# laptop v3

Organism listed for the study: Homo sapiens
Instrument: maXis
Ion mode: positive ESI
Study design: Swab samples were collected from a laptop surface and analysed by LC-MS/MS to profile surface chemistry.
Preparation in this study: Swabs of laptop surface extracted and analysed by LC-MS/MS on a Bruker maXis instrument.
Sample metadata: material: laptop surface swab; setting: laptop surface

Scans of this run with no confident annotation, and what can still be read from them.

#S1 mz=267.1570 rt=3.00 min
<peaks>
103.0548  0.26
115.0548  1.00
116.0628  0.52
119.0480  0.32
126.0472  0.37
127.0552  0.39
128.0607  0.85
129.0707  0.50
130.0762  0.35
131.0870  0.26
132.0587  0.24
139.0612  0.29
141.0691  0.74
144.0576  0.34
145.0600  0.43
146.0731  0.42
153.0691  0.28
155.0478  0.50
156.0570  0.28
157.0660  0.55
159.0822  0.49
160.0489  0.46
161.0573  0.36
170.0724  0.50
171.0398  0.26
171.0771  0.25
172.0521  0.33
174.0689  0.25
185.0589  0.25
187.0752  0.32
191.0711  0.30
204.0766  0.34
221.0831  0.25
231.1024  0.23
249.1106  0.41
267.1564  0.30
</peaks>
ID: Ion formula probably C13H24NaO4+. This scan alone may not settle the call. Much of the strong signal is not assigned to this ion.

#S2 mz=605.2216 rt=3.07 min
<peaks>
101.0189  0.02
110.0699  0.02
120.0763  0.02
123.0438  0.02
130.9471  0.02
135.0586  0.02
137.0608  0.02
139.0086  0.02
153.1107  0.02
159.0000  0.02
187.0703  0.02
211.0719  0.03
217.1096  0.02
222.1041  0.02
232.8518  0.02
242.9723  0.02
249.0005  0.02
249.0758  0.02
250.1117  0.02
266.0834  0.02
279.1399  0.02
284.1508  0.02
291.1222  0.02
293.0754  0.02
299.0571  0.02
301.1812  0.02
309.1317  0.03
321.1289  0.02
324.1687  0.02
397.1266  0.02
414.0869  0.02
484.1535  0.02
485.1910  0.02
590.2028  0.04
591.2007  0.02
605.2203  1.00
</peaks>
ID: Ion formula probably C28H38NaO13+. This scan alone may not settle the call.

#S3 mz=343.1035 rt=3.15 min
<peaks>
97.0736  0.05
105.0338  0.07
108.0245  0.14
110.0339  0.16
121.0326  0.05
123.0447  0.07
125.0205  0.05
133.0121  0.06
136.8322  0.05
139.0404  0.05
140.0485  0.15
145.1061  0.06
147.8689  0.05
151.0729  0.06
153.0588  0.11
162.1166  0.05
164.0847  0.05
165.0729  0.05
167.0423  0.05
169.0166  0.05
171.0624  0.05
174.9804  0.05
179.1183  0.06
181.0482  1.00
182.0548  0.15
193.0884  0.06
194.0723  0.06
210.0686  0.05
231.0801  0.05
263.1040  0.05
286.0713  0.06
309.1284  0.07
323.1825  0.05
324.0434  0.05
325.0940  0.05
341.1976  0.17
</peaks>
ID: Ion formula probably C15H19O9+. This scan alone may not settle the call.

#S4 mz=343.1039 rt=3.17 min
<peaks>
88.9442  0.06
93.0333  0.05 [C6H5O+]
95.0619  0.11
97.0311  0.08
106.0791  0.05
108.0206  0.18 [C6H4O2+•]
110.0357  0.07
111.0521  0.05
116.1264  0.05
119.0849  0.05 [C9H11+]
120.0481  0.05
123.0081  0.09
123.0396  0.05
125.0211  0.07
134.0715  0.05
137.0021  0.05
137.0231  0.08 [C7H5O3+]
138.0329  0.11
140.0464  0.22 [C7H8O3+•]
141.0156  0.07
141.0618  0.07
142.0248  0.06
151.0403  0.05
153.0521  0.24
155.0954  0.05
163.0723  0.07
165.0714  0.07
170.0083  0.05
181.0495  1.00 [C9H9O4+]
182.0539  0.10
184.0377  0.05
265.0979  0.05
267.1562  0.05
295.0908  0.05
323.1958  0.05
341.1888  0.06
</peaks>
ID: C15H19O9+; most likely C15H20O10 as [M+H-H2O]+. No structure assigned. This scan alone may not settle the call.
Possible structures (probability): COc1cc(C(=O)OCC2OC(O)C(O)C(O)C2O)cc(OC)c1O as [M+H-H2O]+ 34%; Benzoic acid + 1O, 2MeO, O-Hex, COc1cc(C(=O)OC2OC(CO)C(O)C(O)C2O)cc(OC)c1O as [M+H-H2O]+ 5%; COc1cc(C(=O)OCC(O)C(O)C(O)C(O)C=O)cc(OC)c1O as [M+H-H2O]+ (in silico) 4%; COc1cc2cc(OC)c1OC1OC(COC2=O)C(O)C(O)C1O as [M+H]+ 3%; not listed 54%

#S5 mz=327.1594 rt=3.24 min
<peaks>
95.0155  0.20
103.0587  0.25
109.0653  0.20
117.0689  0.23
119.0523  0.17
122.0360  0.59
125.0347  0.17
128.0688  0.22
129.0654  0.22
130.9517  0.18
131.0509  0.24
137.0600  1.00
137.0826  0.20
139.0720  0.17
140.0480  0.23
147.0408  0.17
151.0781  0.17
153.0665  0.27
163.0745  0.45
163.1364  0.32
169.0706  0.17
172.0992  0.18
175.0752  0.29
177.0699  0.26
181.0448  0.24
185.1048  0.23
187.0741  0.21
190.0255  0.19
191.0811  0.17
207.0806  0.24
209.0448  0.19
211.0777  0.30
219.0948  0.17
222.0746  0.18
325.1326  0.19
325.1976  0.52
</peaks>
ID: C20H23O4+; most likely C20H22O4 as [M+H]+. No structure assigned. Much of the strong signal is not assigned to this ion.

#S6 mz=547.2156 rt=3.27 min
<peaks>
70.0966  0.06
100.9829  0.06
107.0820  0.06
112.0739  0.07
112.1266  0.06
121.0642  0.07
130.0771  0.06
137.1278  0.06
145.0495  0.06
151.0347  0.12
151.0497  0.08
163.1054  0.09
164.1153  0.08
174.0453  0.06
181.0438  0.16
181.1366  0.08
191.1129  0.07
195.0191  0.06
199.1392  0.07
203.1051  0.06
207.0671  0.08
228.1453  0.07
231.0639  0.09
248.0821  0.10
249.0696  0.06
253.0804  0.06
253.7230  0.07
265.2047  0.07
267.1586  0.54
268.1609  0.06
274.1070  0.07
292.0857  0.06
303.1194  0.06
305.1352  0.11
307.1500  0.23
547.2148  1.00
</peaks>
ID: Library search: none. Formula: undetermined.

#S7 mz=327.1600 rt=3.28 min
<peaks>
67.0831  0.08
91.0529  0.12
94.0411  0.18 [C6H6O+•]
103.0536  0.39 [C8H7+]
105.0696  0.15 [C8H9+]
107.0492  0.14 [C7H7O+]
108.0563  0.09
109.0590  0.11
115.0550  0.09 [C9H7+]
117.0697  0.11 [C9H9+]
122.0350  0.26
123.0337  0.12
127.0526  0.08
128.0613  0.13 [C10H8+•]
131.0491  0.13 [C9H7O+]
133.0653  0.13 [C9H9O+]
135.0371  0.10
136.0518  0.10 [C8H8O2+•]
137.0596  1.00 [C8H9O2+]
138.0615  0.14
145.0642  0.31 [C10H9O+]
151.0771  0.16
157.0640  0.24 [C11H9O+]
163.0759  0.28 [C10H11O2+]
165.0661  0.10
167.9559  0.09
175.0736  0.16
178.0757  0.09
181.0556  0.09
189.0862  0.09
209.0583  0.08 [C14H9O2+]
219.0858  0.08
221.0948  0.11 [C16H13O+]
235.1046  0.09
263.1095  0.12
325.2009  0.12
</peaks>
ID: Composition C20H23O4+; not identified further.
Possible structures (probability): Secoisolariciresinol, COc1cc(CC(CO)C(CO)Cc2ccc(O)c(OC)c2)ccc1O as [M+H-2H2O]+ 30%; CC=Cc1cc(OC)c2c(c1)C(C)C(c1ccc(O)c(OC)c1)O2 as [M+H]+ 8%; 3,9-dimethoxy-4b,5,6,10b,11,12-hexahydrochrysene-2,8-diol, COc1cc2c(cc1O)CCC1c3cc(OC)c(O)cc3CCC21 as [M+H]+ 6%; not listed 56%

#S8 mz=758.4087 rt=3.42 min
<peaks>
98.0611  0.05
117.0711  0.05
118.0880  0.05
119.0827  0.06
120.0784  0.06
123.0800  0.06 [C8H11O+]
143.1164  0.05
147.0758  0.05 [C5H11N2O3+]
149.0991  0.07
167.0680  0.06
167.1066  0.05 [C10H15O2+]
171.1138  0.07 [C8H15N2O2+]
183.1104  0.07
199.1065  0.28
217.1334  0.34 [C13H17N2O+]
218.1326  0.08
227.1016  0.56 [C10H15N2O4+]
228.1087  0.09
229.1189  0.34
229.1569  0.05
230.1279  0.06 [C13H16N3O+]
245.1265  0.28
247.1281  0.11 [C10H19N2O5+]
268.1687  0.11 [C18H22NO+]
269.1656  0.05 [C17H21N2O+]
274.0766  0.05
298.1647  0.05
326.1729  0.08
344.1819  1.00
345.1852  0.20
415.2411  0.05
443.2188  0.05
491.2543  0.10 [C29H35N2O5+]
588.3027  0.26
589.3046  0.11
758.4083  0.06 [C37H56N7O10+ (precursor)]
</peaks>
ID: C37H56N7O10+; most likely C37H55N7O10 as [M+H]+. No structure assigned. Class: Carboxylic acids and derivatives.
Possible structures for C37H55N7O10 [M+H]+ (probability): CC(NC(=O)C(N)C(C)C)C(=O)N1CCCC1C(=O)NC(Cc1ccccc1)C(=O)N1CCCC1C(=O)NC(CCC(=O)O)C(=O)NC(C(=O)O)C(C)C (in silico) 22%; not listed 78%

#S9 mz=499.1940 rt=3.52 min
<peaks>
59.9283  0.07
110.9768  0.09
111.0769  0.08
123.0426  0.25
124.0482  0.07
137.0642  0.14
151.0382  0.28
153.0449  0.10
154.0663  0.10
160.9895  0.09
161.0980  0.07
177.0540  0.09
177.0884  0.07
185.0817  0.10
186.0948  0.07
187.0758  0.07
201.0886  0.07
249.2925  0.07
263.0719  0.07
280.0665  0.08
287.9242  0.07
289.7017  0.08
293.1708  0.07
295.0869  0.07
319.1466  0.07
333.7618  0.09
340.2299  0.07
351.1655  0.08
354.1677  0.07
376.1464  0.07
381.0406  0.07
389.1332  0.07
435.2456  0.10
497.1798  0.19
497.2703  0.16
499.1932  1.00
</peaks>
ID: Ion formula probably C25H32NaO9+.

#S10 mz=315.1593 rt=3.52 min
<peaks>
66.9660  0.06
86.9600  0.10
91.0626  0.06
103.0548  0.19 [C8H7+]
105.0695  0.35 [C8H9+]
107.0490  1.00 [C7H7O+]
108.0259  0.06
108.0550  0.11
115.0549  0.09 [C9H7+]
133.0623  0.23
141.0661  0.15
149.0569  0.08
151.0364  0.09
152.0602  0.07
153.0686  0.09
154.0743  0.07
157.0973  0.08
165.0702  0.17 [C13H9+]
166.0789  0.19
167.0764  0.10
183.0745  0.10
189.0696  0.10
190.0771  0.23
194.0721  0.12 [C14H10O+•]
195.0753  0.10
211.0748  0.25 [C14H11O2+]
212.0747  0.07
213.0940  0.08
218.0923  0.06
219.0785  0.23
225.0924  0.07
231.0809  0.08 [C17H11O+ loss of C2H12O3]
237.0914  0.22 [C16H13O2+ loss of C3H10O2]
238.0962  0.13
239.0367  0.08
239.0675  0.07
</peaks>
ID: C19H23O4+; most likely C19H22O4 as [M+H]+. No structure assigned.
Possible structures for C19H22O4 [M+H]+ (probability): Platyphyllonol, O=C(CCc1ccc(O)cc1)CC(O)CCc1ccc(O)cc1 15%; not listed 85%

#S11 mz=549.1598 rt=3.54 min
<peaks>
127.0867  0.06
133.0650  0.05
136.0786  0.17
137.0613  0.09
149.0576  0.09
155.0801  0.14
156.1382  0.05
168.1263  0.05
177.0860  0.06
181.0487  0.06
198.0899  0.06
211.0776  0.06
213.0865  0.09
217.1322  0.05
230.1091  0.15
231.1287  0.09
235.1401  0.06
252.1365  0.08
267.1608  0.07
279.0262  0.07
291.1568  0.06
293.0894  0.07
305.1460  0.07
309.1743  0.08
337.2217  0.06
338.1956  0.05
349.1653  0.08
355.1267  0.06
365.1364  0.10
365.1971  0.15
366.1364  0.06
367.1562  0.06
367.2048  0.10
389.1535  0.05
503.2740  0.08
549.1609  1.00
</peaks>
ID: Ion formula probably C24H30NaO13+. This scan alone may not settle the call.

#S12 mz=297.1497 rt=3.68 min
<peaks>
103.0561  0.07
104.9823  0.06
105.0317  0.26
107.0475  0.16
115.0543  0.13 [C9H7+]
117.0707  0.11 [C9H9+]
127.0561  0.11
128.0610  0.18 [C10H8+•]
129.0689  0.13 [C10H9+]
132.0566  0.12 [C9H8O+•]
141.0675  0.08
143.0862  0.07 [C11H11+]
145.0656  0.08 [C10H9O+]
153.0713  0.10
154.0751  0.09
155.0872  0.10
157.0625  0.09
165.0674  0.12
166.1161  0.05
171.0887  0.05
181.0651  0.06 [C13H9O+]
182.0728  0.07
183.0783  0.07
198.0672  0.06
199.0752  0.13 [C13H11O2+ loss of C6H10O]
201.1130  0.05
211.0757  1.00 [C14H11O2+ loss of C5H10O]
212.0766  0.17
219.0790  0.05 [C16H11O+ loss of C3H10O2]
223.0685  0.07
225.0912  0.29 [C15H13O2+ loss of C4H8O]
232.0911  0.07
237.0885  0.14
241.0868  0.14 [C15H13O3+ loss of C4H8]
279.1479  0.08
295.1531  0.10
</peaks>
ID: C19H21O3+; most likely C19H20O3 as [M+H]+. No structure assigned. This scan alone may not settle the call.

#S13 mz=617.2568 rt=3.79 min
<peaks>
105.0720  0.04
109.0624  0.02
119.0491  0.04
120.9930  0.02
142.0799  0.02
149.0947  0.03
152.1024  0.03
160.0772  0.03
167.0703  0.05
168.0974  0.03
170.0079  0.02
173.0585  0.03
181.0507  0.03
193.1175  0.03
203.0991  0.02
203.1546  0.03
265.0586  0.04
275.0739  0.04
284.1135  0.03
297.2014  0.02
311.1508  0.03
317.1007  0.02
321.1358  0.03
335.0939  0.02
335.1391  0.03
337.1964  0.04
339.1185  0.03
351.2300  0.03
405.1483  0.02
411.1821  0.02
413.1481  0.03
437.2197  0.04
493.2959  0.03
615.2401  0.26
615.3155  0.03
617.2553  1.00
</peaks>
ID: Ion formula probably C30H42NaO12+. This scan alone may not settle the call.

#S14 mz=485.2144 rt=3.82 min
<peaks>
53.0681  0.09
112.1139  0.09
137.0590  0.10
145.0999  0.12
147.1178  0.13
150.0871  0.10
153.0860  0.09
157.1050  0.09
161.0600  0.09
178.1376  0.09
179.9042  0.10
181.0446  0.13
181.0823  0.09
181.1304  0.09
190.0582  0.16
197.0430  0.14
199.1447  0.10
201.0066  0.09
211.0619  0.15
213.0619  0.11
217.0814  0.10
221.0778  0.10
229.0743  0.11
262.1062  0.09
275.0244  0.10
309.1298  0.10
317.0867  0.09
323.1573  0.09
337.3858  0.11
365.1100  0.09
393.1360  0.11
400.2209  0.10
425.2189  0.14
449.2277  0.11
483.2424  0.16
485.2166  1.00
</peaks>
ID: Composition C25H34NaO8+; not identified further. This ion alone may not settle the call.

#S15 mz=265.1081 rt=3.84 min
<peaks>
91.0560  0.23
97.9409  0.07
102.0467  0.20 [C8H6+•]
103.0526  0.13
104.0628  0.07
115.0538  1.00 [C9H7+]
116.0587  0.14
117.0708  0.29 [C9H9+]
120.0785  0.07
122.0717  0.07
127.0543  0.19 [C10H7+]
128.0609  0.38
129.0688  0.09 [C10H9+]
130.0426  0.16
131.0462  0.15
143.0492  0.14 [C10H7O+]
144.0534  0.08
145.0643  0.30 [C10H9O+]
146.0730  0.09
147.0430  0.36 [C9H7O2+]
148.0440  0.10
155.0568  0.15
156.0560  0.52 [C11H8O+•]
157.0687  0.07
158.0386  0.09
160.0510  0.14 [C10H8O2+•]
164.1789  0.07
171.0468  0.12
173.0609  0.27
175.0380  0.32 [C10H7O3+ loss of C4H10O2]
184.0475  0.09
190.0633  0.44 [C11H10O3+•]
191.0633  0.21
205.0929  0.08
217.0811  0.16
218.0814  0.07
</peaks>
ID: C14H17O5+; most likely C14H16O5 as [M+H]+. No structure assigned.
Possible structures for C14H16O5 [M+H]+ (probability): COC(=O)C=CC=Cc1cc(OC)c(O)c(OC)c1 10%; not listed 90%

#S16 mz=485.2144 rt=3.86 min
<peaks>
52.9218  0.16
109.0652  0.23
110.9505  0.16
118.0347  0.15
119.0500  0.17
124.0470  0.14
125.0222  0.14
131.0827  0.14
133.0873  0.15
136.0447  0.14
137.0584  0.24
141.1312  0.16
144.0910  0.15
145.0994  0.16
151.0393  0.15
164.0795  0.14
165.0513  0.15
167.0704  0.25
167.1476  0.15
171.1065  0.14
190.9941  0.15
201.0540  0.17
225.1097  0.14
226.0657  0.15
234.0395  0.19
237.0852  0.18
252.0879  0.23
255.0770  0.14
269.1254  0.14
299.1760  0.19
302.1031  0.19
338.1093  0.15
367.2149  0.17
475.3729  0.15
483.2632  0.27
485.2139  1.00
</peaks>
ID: Ion formula probably C25H34NaO8+. This ion alone may not settle the call.
